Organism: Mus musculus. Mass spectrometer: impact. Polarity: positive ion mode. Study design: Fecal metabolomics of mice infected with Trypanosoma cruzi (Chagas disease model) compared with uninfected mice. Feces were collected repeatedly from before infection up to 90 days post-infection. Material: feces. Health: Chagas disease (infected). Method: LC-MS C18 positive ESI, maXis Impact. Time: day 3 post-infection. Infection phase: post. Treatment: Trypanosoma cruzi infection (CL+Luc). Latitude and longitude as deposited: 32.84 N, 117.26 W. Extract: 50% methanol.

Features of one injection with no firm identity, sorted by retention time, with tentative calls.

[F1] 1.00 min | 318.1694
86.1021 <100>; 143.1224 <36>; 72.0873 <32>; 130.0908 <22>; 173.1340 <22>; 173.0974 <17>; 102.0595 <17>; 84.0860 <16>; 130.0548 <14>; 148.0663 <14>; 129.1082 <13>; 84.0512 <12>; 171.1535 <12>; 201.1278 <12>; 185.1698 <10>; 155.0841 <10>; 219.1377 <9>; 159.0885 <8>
Ion formula probably C13H24N3O6+. This scan alone may not settle the call. Much of the strong signal is not assigned to this ion.

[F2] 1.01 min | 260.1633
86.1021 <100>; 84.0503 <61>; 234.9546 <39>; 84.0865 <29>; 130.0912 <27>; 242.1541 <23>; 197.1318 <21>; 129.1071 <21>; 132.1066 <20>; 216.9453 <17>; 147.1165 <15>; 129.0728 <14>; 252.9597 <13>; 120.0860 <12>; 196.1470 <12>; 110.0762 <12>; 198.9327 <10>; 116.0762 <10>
Ion formula probably C11H22N3O4+. This scan alone may not settle the call. Much of the strong signal is not assigned to this ion.

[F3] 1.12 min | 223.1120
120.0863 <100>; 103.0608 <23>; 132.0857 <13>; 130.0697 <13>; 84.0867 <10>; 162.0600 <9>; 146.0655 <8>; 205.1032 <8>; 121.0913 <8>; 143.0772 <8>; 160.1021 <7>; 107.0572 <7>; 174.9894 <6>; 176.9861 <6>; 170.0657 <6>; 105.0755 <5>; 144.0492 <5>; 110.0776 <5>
Formula candidates: C8H19N2O3S+ (score 0.62, explains 64%). Top candidate: [M+H]+ of C8H18N2O3S. If C8H19N2O3S+: fragment formulas: 205.1032 C8H17N2O2S+, 170.0657 C8H12NOS+, 162.0600 C6H12NO2S+, 146.0655 C6H12NOS+, 144.0492 C6H10NOS+, 132.0857 C6H14NS+, 130.0697 C6H12NS+, 120.0863 C5H14NS+. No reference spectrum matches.

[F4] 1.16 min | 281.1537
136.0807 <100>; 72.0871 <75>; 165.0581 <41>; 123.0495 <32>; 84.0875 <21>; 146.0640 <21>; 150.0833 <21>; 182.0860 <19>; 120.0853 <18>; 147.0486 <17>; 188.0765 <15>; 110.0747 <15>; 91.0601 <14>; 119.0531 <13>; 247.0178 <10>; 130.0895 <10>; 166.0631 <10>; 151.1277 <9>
Ion formula probably C14H21N2O4+. Much of the strong signal is not assigned to this ion.

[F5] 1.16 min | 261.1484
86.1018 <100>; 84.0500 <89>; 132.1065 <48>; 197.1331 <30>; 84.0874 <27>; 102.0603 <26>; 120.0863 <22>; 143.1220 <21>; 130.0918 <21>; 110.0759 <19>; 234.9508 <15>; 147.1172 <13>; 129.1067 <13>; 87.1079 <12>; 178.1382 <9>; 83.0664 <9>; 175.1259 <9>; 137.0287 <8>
Ion formula probably C11H21N2O5+. This scan alone may not settle the call. Much of the strong signal is not assigned to this ion.

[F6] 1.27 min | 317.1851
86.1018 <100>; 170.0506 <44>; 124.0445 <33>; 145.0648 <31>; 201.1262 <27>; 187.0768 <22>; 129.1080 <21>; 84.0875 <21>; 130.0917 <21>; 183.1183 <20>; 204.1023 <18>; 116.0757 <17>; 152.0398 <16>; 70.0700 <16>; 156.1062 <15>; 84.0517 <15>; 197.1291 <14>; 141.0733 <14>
Ion formula probably C13H25N4O5+. The call may need more than this one scan. Much of the strong signal is not assigned to this ion.

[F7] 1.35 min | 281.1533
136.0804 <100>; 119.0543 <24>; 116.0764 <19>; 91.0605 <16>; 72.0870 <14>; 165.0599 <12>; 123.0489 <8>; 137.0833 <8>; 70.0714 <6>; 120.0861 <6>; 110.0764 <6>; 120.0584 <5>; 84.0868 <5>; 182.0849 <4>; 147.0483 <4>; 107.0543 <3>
Likely formula C14H20N2O4 ([M+H]+, ion C14H21N2O4+). Much of the strong signal is not assigned to this ion.

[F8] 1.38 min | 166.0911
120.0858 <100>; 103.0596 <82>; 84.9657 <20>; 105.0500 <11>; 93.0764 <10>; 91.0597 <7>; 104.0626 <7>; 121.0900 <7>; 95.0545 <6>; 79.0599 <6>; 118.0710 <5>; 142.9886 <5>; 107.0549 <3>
Mass differences fit CH2O2 to 120.0858. Formula candidates: C6H16NO2S+ (score 0.21, explains 35%). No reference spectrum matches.

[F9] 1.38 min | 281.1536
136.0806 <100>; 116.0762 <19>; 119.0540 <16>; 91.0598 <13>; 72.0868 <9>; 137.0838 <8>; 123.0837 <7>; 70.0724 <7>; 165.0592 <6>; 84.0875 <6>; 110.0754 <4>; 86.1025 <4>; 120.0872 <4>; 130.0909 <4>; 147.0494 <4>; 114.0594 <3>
Likely formula C14H20N2O4 ([M+H]+, ion C14H21N2O4+). Much of the strong signal is not assigned to this ion.

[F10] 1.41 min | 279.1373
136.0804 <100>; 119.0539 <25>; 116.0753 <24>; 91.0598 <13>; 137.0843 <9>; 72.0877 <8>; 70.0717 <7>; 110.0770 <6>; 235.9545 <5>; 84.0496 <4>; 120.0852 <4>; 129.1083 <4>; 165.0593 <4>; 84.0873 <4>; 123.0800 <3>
Ion formula probably C14H19N2O4+. This scan alone may not settle the call. Much of the strong signal is not assigned to this ion.

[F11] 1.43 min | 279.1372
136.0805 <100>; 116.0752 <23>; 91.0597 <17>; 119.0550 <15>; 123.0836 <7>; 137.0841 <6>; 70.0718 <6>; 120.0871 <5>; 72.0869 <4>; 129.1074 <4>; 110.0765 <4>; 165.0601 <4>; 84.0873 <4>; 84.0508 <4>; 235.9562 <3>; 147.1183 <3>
Ion formula probably C14H19N2O4+. This scan alone may not settle the call. Much of the strong signal is not assigned to this ion.

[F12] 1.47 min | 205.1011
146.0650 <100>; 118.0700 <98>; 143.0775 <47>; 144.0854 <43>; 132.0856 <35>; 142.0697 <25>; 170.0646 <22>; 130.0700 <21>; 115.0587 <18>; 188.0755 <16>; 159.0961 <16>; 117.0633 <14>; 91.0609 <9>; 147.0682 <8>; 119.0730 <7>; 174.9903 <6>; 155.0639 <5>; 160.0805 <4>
Likely formula C11H12N2O2 ([M+H]+, ion C11H13N2O2+). Much of the strong signal is not assigned to this ion.

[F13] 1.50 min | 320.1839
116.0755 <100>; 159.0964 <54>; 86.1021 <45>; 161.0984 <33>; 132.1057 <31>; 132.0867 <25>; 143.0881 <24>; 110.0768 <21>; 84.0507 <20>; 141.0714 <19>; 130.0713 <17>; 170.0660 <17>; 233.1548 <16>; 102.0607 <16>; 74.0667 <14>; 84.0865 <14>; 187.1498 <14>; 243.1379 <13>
No formula scored well. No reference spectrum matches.

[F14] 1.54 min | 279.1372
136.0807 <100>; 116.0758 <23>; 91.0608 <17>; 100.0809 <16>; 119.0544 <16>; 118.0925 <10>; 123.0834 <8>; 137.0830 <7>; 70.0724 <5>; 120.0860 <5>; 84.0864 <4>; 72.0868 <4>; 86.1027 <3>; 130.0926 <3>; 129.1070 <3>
Ion formula probably C14H19N2O4+. This scan alone may not settle the call. Much of the strong signal is not assigned to this ion.

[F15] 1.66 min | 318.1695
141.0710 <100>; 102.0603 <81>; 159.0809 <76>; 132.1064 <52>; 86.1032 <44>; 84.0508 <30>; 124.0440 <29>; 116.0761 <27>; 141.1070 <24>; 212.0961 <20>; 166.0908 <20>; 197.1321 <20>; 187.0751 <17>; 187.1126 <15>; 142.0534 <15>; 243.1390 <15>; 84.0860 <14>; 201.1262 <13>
Ion formula probably C13H24N3O6+. This scan alone may not settle the call. Much of the strong signal is not assigned to this ion.

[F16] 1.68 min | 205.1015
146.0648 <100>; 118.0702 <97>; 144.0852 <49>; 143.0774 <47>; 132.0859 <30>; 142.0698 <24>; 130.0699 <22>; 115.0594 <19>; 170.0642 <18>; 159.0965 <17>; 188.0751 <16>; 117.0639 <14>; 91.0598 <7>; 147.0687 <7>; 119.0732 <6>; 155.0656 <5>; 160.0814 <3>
Mass differences fit NH3 to 188.0751, H2O + NH3 to 170.0642, CH2O2 to 159.0965, C2H5NO2 to 130.0699. Formula candidates: C8H17N2O2S+ (score 0.90, explains 84%). Top candidate: [M+H]+ of C8H16N2O2S. If C8H17N2O2S+: fragments: 188.0751 C8H14NO2S+, 170.0642 C8H12NOS+, 159.0965 C7H15N2S+, 155.0656 C7H11N2S+, 146.0648 C6H12NOS+, 144.0852 C7H14NS+, 142.0698 C7H12NS+, 132.0859 C6H14NS+, 130.0699 C6H12NS+, 118.0702 C5H12NS+, 115.0594 C6H11S+. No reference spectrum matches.

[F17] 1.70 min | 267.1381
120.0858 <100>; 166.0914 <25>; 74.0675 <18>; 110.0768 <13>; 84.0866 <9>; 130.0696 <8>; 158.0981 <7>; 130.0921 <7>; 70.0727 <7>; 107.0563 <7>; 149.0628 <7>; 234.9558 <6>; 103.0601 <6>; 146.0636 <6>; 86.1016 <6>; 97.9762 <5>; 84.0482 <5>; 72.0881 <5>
Ion formula probably C18H19O2+. The call may need more than this one scan. Much of the strong signal is not assigned to this ion.

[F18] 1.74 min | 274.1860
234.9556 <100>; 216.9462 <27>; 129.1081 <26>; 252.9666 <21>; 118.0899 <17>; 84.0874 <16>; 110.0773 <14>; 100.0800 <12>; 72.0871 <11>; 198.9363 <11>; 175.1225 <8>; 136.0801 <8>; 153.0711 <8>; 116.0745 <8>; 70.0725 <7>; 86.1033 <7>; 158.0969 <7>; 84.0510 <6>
Reads as inorganic or metal-containing ion. This scan alone may not settle the call. Estimated probability 0.67.

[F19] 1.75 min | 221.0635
186.0937 <100>; 185.0863 <75> C9H14ClN2+ (HCl lost); 108.0730 <63>; 120.0863 <59>; 107.0667 <28>; 221.0644 <21> C9H15Cl2N2+ (precursor); 146.0738 <14> C7H13ClN+ (C2H2ClN lost); 103.0589 <12>; 159.0839 <10>; 169.0695 <9>; 131.0538 <9>; 176.9890 <9>; 170.0735 <8> C9H13ClN+ (H2ClN lost); 84.0871 <8>; 81.0634 <7>; 130.0692 <7>; 130.0898 <7>; 134.9474 <7>
Ion formula probably C9H15Cl2N2+. Estimated probability 0.75.

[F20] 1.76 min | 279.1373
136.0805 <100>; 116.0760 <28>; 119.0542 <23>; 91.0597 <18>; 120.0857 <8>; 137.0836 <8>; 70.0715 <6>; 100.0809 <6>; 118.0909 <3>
Ion formula probably C14H19N2O4+. This scan alone may not settle the call. Much of the strong signal is not assigned to this ion.

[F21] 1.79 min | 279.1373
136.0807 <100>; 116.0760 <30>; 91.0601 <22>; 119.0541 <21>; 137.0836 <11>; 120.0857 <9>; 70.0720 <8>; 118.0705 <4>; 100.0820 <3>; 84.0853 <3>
Ion formula probably C14H19N2O4+. This scan alone may not settle the call. Much of the strong signal is not assigned to this ion.

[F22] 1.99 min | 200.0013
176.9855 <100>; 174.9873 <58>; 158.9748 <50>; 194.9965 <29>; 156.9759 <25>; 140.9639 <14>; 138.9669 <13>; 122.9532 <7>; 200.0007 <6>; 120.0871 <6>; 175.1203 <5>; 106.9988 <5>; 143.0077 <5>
Reads as inorganic or metal-containing ion. Estimated probability 0.80.

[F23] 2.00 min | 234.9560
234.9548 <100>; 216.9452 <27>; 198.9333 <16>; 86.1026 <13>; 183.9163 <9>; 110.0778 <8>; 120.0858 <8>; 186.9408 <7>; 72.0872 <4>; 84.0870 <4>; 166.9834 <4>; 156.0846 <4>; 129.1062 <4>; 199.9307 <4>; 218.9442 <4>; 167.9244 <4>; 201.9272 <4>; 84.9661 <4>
Reads as inorganic or metal-containing ion. This scan alone may not settle the call. Estimated probability 0.78.

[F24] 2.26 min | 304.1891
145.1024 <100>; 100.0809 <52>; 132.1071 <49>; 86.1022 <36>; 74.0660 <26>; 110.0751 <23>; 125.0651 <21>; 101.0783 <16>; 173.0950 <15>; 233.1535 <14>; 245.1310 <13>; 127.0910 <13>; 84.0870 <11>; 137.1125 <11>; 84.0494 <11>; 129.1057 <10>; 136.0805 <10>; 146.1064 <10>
Small ions: 145.1024 C11H13+. No formula scored well. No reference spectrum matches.

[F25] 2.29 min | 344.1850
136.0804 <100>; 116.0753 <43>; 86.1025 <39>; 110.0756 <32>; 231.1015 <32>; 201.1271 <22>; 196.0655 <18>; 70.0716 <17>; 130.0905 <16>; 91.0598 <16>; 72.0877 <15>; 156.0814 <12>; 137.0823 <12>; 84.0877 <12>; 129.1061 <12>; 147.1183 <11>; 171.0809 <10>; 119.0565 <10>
Small ions: 147.1183 C11H15+. No formula scored well. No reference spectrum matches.
